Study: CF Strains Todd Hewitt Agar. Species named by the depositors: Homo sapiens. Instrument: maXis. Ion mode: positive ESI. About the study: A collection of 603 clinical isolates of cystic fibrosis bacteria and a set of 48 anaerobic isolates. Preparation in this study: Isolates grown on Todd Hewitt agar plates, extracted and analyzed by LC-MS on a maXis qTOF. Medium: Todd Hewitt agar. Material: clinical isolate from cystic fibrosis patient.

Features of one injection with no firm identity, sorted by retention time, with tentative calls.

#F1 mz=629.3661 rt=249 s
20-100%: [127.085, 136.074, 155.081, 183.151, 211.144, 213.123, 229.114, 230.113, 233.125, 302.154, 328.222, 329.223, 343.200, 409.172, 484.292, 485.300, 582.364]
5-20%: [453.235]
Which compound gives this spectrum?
Best ion formula, uncertain: C32H49N6O7+. (p = 0.63).
Chance of each structure for C32H48N6O7 [M+H]+: 0.20 CCC(C)C(NC(=O)C1CCCN1C(=O)C(Cc1ccccc1)NC(=O)C1CCCN1C(=O)CN)C(=O)NC(C(=O)O)C(C)C; 0.80 other
Fragment ions: 343.200 C20H27N2O3+; 328.222 C16H30N3O4+; 302.154 C21H20NO+; 230.113 C9H16N3O4+; 229.114 C5H17N4O6+; 213.123 C10H17N2O3+; 211.144 C11H19N2O2+; 155.081 C7H11N2O2+; 127.085 C6H11N2O+

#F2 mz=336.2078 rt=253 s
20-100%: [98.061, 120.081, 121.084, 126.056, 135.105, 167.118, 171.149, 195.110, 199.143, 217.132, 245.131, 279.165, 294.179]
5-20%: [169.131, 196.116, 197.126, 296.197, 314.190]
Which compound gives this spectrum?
By mass alone: 126.056 C6H8NO2+, 120.081 C8H10N+, 98.061 C5H8NO+. Possible markers: 120.081 (phenylalanine immonium). No formula scored well. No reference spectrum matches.

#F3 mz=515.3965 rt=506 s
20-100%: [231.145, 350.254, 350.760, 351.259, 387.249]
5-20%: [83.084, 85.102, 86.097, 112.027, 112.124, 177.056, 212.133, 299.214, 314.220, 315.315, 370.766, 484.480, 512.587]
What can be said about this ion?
By mass alone: 86.097 C5H12N+, 85.102 C6H13+. No formula scored well. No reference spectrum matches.

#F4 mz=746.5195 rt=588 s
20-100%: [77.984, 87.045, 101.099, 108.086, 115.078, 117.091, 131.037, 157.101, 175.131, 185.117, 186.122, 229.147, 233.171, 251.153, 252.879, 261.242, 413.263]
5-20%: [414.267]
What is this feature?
By mass alone: 157.101 C12H13+, 117.091 C6H13O2+. No formula scored well. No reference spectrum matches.

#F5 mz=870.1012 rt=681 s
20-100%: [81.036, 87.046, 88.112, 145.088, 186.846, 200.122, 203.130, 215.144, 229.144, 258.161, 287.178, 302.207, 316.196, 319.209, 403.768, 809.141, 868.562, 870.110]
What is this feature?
By mass alone: 88.112 C5H14N+. No formula scored well. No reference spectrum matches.

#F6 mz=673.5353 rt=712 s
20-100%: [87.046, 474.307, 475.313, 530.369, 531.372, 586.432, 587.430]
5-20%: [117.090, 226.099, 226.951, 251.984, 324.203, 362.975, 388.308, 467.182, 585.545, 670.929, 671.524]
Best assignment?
No formula scored well. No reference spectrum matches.
